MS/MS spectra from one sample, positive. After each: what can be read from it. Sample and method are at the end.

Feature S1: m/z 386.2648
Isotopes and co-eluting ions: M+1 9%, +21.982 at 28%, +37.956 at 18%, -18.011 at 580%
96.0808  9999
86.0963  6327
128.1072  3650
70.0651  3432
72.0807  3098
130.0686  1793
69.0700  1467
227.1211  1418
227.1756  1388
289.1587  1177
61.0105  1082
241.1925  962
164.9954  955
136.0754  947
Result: Tentative composition C19H36N3O5+. Eluted at 1.5 min. CE 50.
Peak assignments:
  m/z 69.0700 C5H9+
  m/z 70.0651 C4H8N+
  m/z 72.0807 C4H10N+
  m/z 86.0963 C5H12N+
  m/z 96.0808 C6H10N+
  m/z 128.1072 C7H14NO+
  m/z 136.0754 C8H10NO+
  m/z 227.1756 C12H23N2O2+

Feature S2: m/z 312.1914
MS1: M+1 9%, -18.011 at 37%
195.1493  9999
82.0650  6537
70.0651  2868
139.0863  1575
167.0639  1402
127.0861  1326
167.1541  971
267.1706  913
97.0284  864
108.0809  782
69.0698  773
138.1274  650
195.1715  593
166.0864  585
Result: Tentative composition C15H26N3O4+. Eluted at 1.5 min. CE 50.
Peak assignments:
  m/z 69.0698 C5H9+
  m/z 70.0651 C4H8N+
  m/z 82.0650 C5H8N+
  m/z 97.0284 C5H5O2+
  m/z 108.0809 C7H10N+
  m/z 127.0861 C6H11N2O+
  m/z 138.1274 C9H16N+
  m/z 139.0863 C7H11N2O+
  m/z 166.0864 C9H12NO2+
  m/z 167.1541 C10H19N2+
  m/z 195.1493 C11H19N2O+
  m/z 267.1706 C14H23N2O3+ (loss of CH3NO)

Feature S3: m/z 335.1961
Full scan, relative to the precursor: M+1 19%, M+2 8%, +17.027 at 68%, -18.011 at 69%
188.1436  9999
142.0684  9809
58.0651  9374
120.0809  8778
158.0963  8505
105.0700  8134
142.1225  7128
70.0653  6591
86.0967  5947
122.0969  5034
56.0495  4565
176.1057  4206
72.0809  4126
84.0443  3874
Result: C18H27N2O4+; most likely C18H26N2O4 as [M+H]+. No structure assigned. Eluted at 1.5 min. CE 50.
Peak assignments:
  m/z 56.0495 C3H6N+
  m/z 58.0651 C3H8N+
  m/z 70.0653 C4H8N+
  m/z 72.0809 C4H10N+
  m/z 84.0443 C4H6NO+
  m/z 86.0967 C5H12N+
  m/z 105.0700 C8H9+
  m/z 120.0809 C8H10N+
  m/z 122.0969 C8H12N+
  m/z 142.1225 C8H16NO+
  m/z 158.0963 C11H12N+
  m/z 188.1436 C13H18N+

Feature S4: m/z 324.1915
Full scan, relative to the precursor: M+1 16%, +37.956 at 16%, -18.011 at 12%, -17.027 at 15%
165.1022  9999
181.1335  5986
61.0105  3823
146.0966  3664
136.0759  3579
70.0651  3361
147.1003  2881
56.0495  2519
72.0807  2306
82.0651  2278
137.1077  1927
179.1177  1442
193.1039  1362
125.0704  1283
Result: Tentative composition C16H26N3O4+. This scan alone may not settle the call. Eluted at 1.5 min. CE 50.
Peak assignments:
  m/z 56.0495 C3H6N+
  m/z 70.0651 C4H8N+
  m/z 72.0807 C4H10N+
  m/z 82.0651 C5H8N+
  m/z 125.0704 C6H9N2O+
  m/z 136.0759 C8H10NO+
  m/z 137.1077 C8H13N2+
  m/z 146.0966 C10H12N+
  m/z 165.1022 C9H13N2O+
  m/z 179.1177 C10H15N2O+
  m/z 181.1335 C10H17N2O+

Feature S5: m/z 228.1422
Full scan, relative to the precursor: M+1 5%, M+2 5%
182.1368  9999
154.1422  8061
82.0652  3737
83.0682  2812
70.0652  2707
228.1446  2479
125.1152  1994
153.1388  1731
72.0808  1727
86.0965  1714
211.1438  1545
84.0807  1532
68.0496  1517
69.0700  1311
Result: Ion formula C11H19N2O3+; adduct and structure open. What was isolated is the M+1 isotope of that ion. Eluted at 1.6 min. CE 50.

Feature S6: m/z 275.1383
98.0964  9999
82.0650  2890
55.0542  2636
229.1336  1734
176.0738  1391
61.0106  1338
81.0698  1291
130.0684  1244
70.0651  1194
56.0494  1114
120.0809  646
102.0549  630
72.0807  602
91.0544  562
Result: C15H19N2O3+; most likely C15H18N2O3 as [M+H]+. No structure assigned. This scan alone may not settle the call. The spectrum may be mixed. Eluted at 1.6 min. CE 50.
Peak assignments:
  m/z 55.0542 C4H7+
  m/z 56.0494 C3H6N+
  m/z 70.0651 C4H8N+
  m/z 72.0807 C4H10N+
  m/z 81.0698 C6H9+
  m/z 82.0650 C5H8N+
  m/z 91.0544 C7H7+
  m/z 98.0964 C6H12N+
  m/z 102.0549 C4H8NO2+
  m/z 120.0809 C8H10N+
  m/z 229.1336 C14H17N2O+ (loss of CH2O2)

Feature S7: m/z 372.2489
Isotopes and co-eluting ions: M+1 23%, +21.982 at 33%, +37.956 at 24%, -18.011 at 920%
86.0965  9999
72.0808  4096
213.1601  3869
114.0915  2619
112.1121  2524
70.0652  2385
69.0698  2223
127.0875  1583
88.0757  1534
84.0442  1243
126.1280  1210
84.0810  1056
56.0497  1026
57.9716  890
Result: Tentative composition C18H34N3O5+. This ion alone may not settle the call. Eluted at 1.6 min. CE 50.
Peak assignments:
  m/z 56.0497 C3H6N+
  m/z 69.0698 C5H9+
  m/z 70.0652 C4H8N+
  m/z 72.0808 C4H10N+
  m/z 84.0442 C4H6NO+
  m/z 84.0810 C5H10N+
  m/z 86.0965 C5H12N+
  m/z 88.0757 C4H10NO+
  m/z 112.1121 C7H14N+
  m/z 114.0915 C6H12NO+
  m/z 126.1280 C8H16N+
  m/z 127.0875 C6H11N2O+
  m/z 213.1601 C11H21N2O2+

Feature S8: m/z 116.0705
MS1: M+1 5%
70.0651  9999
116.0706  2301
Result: C5H10NO2+; most likely C5H9NO2 as [M+H]+. No structure assigned. Class: Carboxylic acids and derivatives. This scan alone may not settle the call. Eluted at 1.6 min. CE 50.
Peak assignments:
  m/z 70.0651 C4H8N+ (loss of CH2O2)
  m/z 116.0706 C5H10NO2+ (precursor)
Ranked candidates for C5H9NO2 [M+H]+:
  Proline, O=C(O)C1CCCN1 (33%)
  other (67%)

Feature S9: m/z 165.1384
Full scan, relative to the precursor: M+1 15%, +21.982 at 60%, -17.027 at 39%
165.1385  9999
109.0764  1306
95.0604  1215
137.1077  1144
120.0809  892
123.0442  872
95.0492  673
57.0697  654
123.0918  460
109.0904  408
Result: Tentative composition C10H17N2+. Eluted at 1.6 min. CE 50.
Peak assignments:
  m/z 57.0697 C4H9+
  m/z 95.0604 C5H7N2+ (loss of C5H10)
  m/z 109.0764 C6H9N2+ (loss of C4H8)
  m/z 120.0809 C8H10N+ (loss of C2H7N)
  m/z 123.0918 C7H11N2+ (loss of C3H6)
  m/z 137.1077 C8H13N2+ (loss of C2H4)
  m/z 165.1385 C10H17N2+ (precursor)

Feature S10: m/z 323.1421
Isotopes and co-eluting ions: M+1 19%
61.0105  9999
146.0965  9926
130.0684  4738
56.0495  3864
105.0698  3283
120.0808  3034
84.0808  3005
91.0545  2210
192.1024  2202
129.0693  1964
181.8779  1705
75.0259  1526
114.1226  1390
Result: C16H23N2O3S+; most likely C16H22N2O3S as [M+H]+. No structure assigned. Class: Carboxylic acids and derivatives. Eluted at 1.6 min. CE 50.
Peak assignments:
  m/z 56.0495 C3H6N+
  m/z 61.0105 C2H5S+
  m/z 75.0259 C3H7S+
  m/z 84.0808 C5H10N+
  m/z 91.0545 C7H7+
  m/z 105.0698 C8H9+
  m/z 120.0808 C8H10N+
  m/z 129.0693 C10H9+
  m/z 130.0684 C6H12NS+
  m/z 146.0965 C10H12N+
  m/z 192.1024 C11H14NO2+

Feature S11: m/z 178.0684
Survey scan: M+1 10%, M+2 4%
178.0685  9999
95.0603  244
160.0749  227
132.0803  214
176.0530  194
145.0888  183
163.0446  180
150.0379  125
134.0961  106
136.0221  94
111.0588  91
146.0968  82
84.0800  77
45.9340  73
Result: Ion formula C10H12NS+; adduct and structure open. Eluted at 1.6 min. CE 50.
Peak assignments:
  m/z 132.0803 C9H10N+ (loss of CH2S)
  m/z 134.0961 C9H12N+ (loss of CS)
  m/z 136.0221 C7H6NS+ (loss of C3H6)
  m/z 145.0888 C10H11N+•
  m/z 146.0968 C10H12N+ (loss of S)
  m/z 150.0379 C8H8NS+ (loss of C2H4)
  m/z 163.0446 C9H9NS+•
  m/z 178.0685 C10H12NS+ (precursor)

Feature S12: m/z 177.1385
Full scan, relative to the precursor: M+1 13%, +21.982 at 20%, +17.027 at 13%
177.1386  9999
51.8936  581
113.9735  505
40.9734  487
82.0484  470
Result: Tentative composition C11H17N2+. Eluted at 1.6 min. CE 50.

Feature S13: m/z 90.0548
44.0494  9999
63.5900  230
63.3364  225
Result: C3H8NO2+; most likely C3H7NO2 as [M+H]+. No structure assigned. This scan alone may not settle the call. Eluted at 1.6 min. CE 50.
Peak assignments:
  m/z 44.0494 C2H6N+ (loss of CH2O2)
Ranked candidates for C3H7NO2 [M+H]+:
  Sarcosine, CNCC(=O)O (33%)
  other (67%)

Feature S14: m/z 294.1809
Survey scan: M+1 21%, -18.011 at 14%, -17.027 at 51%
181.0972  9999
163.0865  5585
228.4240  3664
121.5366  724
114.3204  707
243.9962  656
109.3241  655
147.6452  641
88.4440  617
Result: C15H24N3O3+; most likely C15H23N3O3 as [M+H]+. No structure assigned. Eluted at 1.6 min. CE 50.
Peak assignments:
  m/z 163.0865 C9H11N2O+
  m/z 181.0972 C9H13N2O2+

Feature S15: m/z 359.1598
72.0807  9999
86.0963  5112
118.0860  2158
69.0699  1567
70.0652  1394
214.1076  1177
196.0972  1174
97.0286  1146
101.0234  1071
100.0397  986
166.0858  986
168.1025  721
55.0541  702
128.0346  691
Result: C19H23N2O5+; most likely C19H22N2O5 as [M+H]+. No structure assigned. Class: Carboxylic acids and derivatives. This scan alone may not settle the call. The spectrum may be mixed. Eluted at 1.6 min. CE 50.
Peak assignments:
  m/z 55.0541 C4H7+
  m/z 69.0699 C5H9+
  m/z 70.0652 C4H8N+
  m/z 72.0807 C4H10N+
  m/z 86.0963 C5H12N+
  m/z 97.0286 C5H5O2+
  m/z 100.0397 C4H6NO2+
  m/z 101.0234 C4H5O3+
  m/z 118.0860 C5H12NO2+
  m/z 128.0346 C5H6NO3+
  m/z 166.0858 C9H12NO2+
  m/z 168.1025 C9H14NO2+
  m/z 196.0972 C10H14NO3+
  m/z 214.1076 C10H16NO4+

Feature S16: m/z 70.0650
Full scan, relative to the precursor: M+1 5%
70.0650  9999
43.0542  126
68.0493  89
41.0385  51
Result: Ion formula C4H8N+; adduct and structure open. Eluted at 1.6 min. CE 50.
Peak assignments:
  m/z 41.0385 C3H5+ (loss of CH3N)
  m/z 43.0542 C3H7+ (loss of HCN)
  m/z 70.0650 C4H8N+ (precursor)

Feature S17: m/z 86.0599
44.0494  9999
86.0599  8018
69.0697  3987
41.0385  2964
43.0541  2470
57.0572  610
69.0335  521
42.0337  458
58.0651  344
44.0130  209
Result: C4H8NO+; most likely C4H7NO as [M+H]+. No structure assigned. The spectrum may be mixed. Eluted at 1.6 min. CE 50.
Peak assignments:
  m/z 41.0385 C3H5+ (loss of CH3NO)
  m/z 42.0337 C2H4N+ (loss of C2H4O)
  m/z 43.0541 C3H7+ (loss of HNCO)
  m/z 44.0494 C2H6N+ (loss of C2H2O)
  m/z 69.0335 C4H5O+ (loss of NH3)
  m/z 86.0599 C4H8NO+ (precursor)
Ranked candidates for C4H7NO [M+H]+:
  pyrrolidin-3-one, O=C1CCNC1 (10%)
  2-methylazetidin-3-one, CC1NCC1=O (3%)
  other (87%)

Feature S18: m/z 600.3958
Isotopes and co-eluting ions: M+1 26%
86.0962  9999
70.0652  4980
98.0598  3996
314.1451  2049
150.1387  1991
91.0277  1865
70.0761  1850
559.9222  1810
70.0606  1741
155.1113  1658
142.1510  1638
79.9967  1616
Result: Low-mass fragments fit 98.0598 C5H8NO+, 86.0962 C5H12N+, 70.0652 C4H8N+. Possible markers: 86.0962 (leucine or isoleucine immonium), 70.0652 (proline immonium). Tentative formulas, best first: C28H58NO12+ 0.30. Eluted at 1.6 min. CE 50.

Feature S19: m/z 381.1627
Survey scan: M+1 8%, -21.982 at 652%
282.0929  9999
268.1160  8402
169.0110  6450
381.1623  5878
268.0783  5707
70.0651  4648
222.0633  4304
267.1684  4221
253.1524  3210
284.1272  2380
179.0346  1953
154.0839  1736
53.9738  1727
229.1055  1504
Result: C16H26N2NaO7+; most likely C16H26N2O7 as [M+Na]+. No structure assigned. Class: Carboxylic acids and derivatives. Eluted at 1.6 min. CE 50.
Peak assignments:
  m/z 70.0651 C4H8N+
  m/z 154.0839 C6H13NNaO2+
  m/z 169.0110 C5H6NaO5+
  m/z 179.0346 C9H7O4+
  m/z 229.1055 C9H18NaO5+
  m/z 253.1524 C11H22N2NaO3+
  m/z 267.1684 C12H24N2NaO3+
  m/z 268.0783 C10H15NNaO6+
  m/z 268.1160 C11H19NNaO5+
  m/z 381.1623 C16H26N2NaO7+ (precursor)
Ranked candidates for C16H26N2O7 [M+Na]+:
  CC(C)CC(NC(=O)C(=O)CCC(=O)O)C(=O)NC(C(=O)O)C(C)C (in silico) (12%)
  CCC(C)C(NC(=O)C(=O)CCC(=O)O)C(=O)NC(C(=O)O)C(C)C (in silico) (6%)
  other (82%)

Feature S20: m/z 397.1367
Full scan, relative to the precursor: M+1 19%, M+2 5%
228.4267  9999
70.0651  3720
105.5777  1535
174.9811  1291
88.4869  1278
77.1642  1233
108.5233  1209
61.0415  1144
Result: Tentative composition C16H26KN2O7+. This ion alone may not settle the call. Much of the strong signal is not assigned to this ion. Eluted at 1.6 min. CE 50.

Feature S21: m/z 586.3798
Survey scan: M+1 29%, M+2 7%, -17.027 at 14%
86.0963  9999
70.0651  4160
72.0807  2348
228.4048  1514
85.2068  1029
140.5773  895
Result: Tentative composition C28H52N5O8+. Eluted at 1.6 min. CE 50.
Peak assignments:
  m/z 70.0651 C4H8N+
  m/z 72.0807 C4H10N+
  m/z 86.0963 C5H12N+

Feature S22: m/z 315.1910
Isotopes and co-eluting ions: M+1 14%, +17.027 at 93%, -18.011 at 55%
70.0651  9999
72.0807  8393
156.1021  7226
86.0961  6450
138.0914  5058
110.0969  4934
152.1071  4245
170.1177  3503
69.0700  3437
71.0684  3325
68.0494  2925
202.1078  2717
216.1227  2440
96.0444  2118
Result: Tentative composition C15H27N2O5+. Eluted at 1.6 min. CE 50.
Peak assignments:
  m/z 68.0494 C4H6N+
  m/z 69.0700 C5H9+
  m/z 70.0651 C4H8N+
  m/z 72.0807 C4H10N+
  m/z 86.0961 C5H12N+
  m/z 96.0444 C5H6NO+
  m/z 110.0969 C7H12N+
  m/z 138.0914 C8H12NO+
  m/z 152.1071 C9H14NO+
  m/z 156.1021 C8H14NO2+
  m/z 170.1177 C9H16NO2+
  m/z 202.1078 C9H16NO4+
  m/z 216.1227 C10H18NO4+ (loss of C5H9NO)

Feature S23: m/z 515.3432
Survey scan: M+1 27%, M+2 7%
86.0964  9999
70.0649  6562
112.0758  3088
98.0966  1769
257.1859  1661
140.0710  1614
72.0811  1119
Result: Low-mass fragments fit 112.0758 C6H10NO+, 98.0966 C6H12N+, 86.0964 C5H12N+, 72.0811 C4H10N+, 70.0649 C4H8N+. Possible markers: 86.0964 (leucine or isoleucine immonium), 70.0649 (proline immonium). Tentative formulas, best first: C25H47N4O7+ 0.24. Eluted at 1.6 min. CE 50.

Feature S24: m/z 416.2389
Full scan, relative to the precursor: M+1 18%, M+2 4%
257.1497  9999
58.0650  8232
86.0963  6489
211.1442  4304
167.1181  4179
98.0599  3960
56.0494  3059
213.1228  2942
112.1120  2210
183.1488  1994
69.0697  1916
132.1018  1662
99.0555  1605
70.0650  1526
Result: Tentative composition C19H34N3O7+. Eluted at 1.7 min. CE 50.
Peak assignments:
  m/z 56.0494 C3H6N+
  m/z 58.0650 C3H8N+
  m/z 69.0697 C5H9+
  m/z 70.0650 C4H8N+
  m/z 86.0963 C5H12N+
  m/z 98.0599 C5H8NO+
  m/z 99.0555 C4H7N2O+
  m/z 112.1120 C7H14N+
  m/z 132.1018 C6H14NO2+
  m/z 167.1181 C9H15N2O+
  m/z 183.1488 C10H19N2O+
  m/z 211.1442 C11H19N2O2+
  m/z 213.1228 C10H17N2O3+
  m/z 257.1497 C12H21N2O4+

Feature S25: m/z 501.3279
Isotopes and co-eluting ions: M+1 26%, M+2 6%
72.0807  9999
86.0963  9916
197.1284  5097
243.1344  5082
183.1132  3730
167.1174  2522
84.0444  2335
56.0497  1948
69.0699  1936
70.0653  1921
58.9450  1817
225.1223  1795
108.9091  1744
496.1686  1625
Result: Low-mass fragments fit 167.1174 C9H15N2O+, 86.0963 C5H12N+, 84.0444 C4H6NO+, 72.0807 C4H10N+, 70.0653 C4H8N+, 69.0699 C5H9+, 56.0497 C3H6N+. Possible markers: 86.0963 (leucine or isoleucine immonium), 84.0444 (glutamate or glutamine fragment), 70.0653 (proline immonium). Tentative formulas, best first: C24H45N4O7+ 0.47. Eluted at 1.7 min. CE 50.

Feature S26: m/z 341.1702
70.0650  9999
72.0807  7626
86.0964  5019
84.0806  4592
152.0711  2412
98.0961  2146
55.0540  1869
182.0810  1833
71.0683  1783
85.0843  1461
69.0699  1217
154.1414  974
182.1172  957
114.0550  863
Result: Tentative composition C16H25N2O6+. The spectrum may be mixed. Eluted at 1.7 min. CE 50.
Peak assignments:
  m/z 55.0540 C4H7+
  m/z 69.0699 C5H9+
  m/z 70.0650 C4H8N+
  m/z 72.0807 C4H10N+
  m/z 84.0806 C5H10N+
  m/z 86.0964 C5H12N+
  m/z 98.0961 C6H12N+
  m/z 114.0550 C5H8NO2+
  m/z 152.0711 C8H10NO2+
  m/z 182.0810 C9H12NO3+
  m/z 182.1172 C10H16NO2+

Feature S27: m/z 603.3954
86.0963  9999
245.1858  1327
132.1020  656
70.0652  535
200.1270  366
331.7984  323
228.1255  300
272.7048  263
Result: Tentative formulas, best first: C29H55N4O9+ 0.53. Assuming C29H55N4O9+: fragments: 245.1858 C12H25N2O3+, 132.1020 C6H14NO2+, 86.0963 C5H12N+, 70.0652 C4H8N+. The spectrum may be mixed. Eluted at 1.7 min. CE 50.

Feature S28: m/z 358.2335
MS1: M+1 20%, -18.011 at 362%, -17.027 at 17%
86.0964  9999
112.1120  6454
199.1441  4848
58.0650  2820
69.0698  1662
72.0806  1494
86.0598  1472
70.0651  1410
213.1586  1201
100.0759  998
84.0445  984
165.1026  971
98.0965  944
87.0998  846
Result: C17H32N3O5+; most likely C17H31N3O5 as [M+H]+. No structure assigned. Eluted at 1.7 min. CE 50.
Peak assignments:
  m/z 58.0650 C3H8N+
  m/z 69.0698 C5H9+
  m/z 70.0651 C4H8N+
  m/z 72.0806 C4H10N+
  m/z 84.0445 C4H6NO+
  m/z 86.0598 C4H8NO+
  m/z 86.0964 C5H12N+
  m/z 98.0965 C6H12N+
  m/z 100.0759 C5H10NO+
  m/z 112.1120 C7H14N+
  m/z 165.1026 C9H13N2O+
  m/z 199.1441 C10H19N2O2+

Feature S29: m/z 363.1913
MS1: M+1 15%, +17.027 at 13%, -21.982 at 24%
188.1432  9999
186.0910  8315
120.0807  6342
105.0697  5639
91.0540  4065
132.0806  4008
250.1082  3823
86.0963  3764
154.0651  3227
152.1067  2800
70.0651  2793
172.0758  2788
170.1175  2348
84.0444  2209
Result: Tentative composition C19H27N2O5+. Eluted at 1.7 min. CE 50.
Peak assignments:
  m/z 70.0651 C4H8N+
  m/z 84.0444 C4H6NO+
  m/z 86.0963 C5H12N+
  m/z 91.0540 C7H7+
  m/z 105.0697 C8H9+
  m/z 120.0807 C8H10N+
  m/z 132.0806 C9H10N+
  m/z 152.1067 C9H14NO+
  m/z 154.0651 C11H8N+
  m/z 170.1175 C9H16NO2+
  m/z 172.0758 C11H10NO+
  m/z 186.0910 C12H12NO+
  m/z 188.1432 C13H18N+
  m/z 250.1082 C13H16NO4+

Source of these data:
Organism or sample type: Escherichia coli
MS platform: Thermo Orbitrap Exploris 240
Strain: clinical isolate
Time: 2 h
Material: culture supernatant
Dose: 4x MIC
Title: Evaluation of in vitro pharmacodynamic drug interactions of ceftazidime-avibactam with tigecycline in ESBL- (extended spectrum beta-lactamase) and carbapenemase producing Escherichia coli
